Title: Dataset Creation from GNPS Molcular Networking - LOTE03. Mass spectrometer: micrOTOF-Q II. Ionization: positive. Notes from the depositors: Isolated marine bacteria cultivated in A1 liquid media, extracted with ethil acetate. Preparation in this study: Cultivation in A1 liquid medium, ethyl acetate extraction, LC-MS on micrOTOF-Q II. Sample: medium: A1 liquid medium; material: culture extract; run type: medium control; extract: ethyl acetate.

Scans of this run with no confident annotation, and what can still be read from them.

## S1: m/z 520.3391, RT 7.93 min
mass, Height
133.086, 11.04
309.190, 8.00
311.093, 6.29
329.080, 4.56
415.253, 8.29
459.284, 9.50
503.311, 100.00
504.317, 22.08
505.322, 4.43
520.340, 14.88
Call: Neutral losses: NH3 to 503.311. Formula: undetermined. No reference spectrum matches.

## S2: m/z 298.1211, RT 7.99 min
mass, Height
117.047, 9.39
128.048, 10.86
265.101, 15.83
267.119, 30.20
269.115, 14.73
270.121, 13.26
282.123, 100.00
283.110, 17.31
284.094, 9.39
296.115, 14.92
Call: Ion formula probably C16H16N3O3+.

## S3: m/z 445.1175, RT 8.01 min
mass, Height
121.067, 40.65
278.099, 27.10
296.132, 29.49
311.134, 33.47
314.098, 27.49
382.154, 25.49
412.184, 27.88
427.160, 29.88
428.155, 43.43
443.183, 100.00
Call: Formula: undetermined. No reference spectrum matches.
